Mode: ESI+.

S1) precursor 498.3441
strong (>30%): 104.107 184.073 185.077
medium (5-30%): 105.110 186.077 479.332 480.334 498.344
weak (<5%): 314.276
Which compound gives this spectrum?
Tentative composition C24H51NO7P+. The selected precursor is its M+2 isotope peak. Estimated probability 0.75. It comes off at 451 s.

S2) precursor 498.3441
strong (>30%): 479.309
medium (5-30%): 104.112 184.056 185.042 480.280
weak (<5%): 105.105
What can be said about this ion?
Tentative composition C24H51NO7P+. The selected precursor is its M+2 isotope peak. It comes off at 451 s.

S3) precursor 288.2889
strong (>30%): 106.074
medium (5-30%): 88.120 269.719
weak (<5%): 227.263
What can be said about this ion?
The ion is C17H38NO2+. It comes off at 453 s.

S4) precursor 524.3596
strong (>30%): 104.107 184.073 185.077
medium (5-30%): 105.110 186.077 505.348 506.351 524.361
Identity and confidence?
Tentative composition C26H53NO7P+. The selected precursor is its M+2 isotope peak. Estimated probability 0.84. It comes off at 458 s.

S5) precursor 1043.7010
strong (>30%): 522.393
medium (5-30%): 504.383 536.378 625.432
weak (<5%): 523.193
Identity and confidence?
The ion is C52H105N2O14P2+. A better scan would help confirm this. Much of the strong signal is not assigned to this ion. It comes off at 459 s.

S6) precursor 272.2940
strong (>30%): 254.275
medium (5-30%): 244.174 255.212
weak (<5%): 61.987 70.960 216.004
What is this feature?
The ion is C17H38NO+. A better scan would help confirm this. It comes off at 464 s.

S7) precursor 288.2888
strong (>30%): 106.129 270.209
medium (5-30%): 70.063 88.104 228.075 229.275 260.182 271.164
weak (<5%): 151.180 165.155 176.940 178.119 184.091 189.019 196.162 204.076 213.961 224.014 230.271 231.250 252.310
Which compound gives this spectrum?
Tentative composition C17H38NO2+. Much of the strong signal is not assigned to this ion. It comes off at 465 s.

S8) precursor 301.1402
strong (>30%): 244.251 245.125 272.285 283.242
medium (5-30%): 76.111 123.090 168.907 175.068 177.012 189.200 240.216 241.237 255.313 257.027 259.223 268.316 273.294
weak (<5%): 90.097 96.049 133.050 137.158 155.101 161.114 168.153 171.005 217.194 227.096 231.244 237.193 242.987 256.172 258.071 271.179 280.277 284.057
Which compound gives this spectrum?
The ion is C16H22NaO4+. Another ion of the same compound would help confirm this. Much of the strong signal is not assigned to this ion. It comes off at 476 s.

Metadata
Organism or sample type: Homo sapiens
Run details: method: LC-MS positive mode, Orbitrap Velos, CSH column; extract: modified Folch chloroform/methanol; material: plasma
Project: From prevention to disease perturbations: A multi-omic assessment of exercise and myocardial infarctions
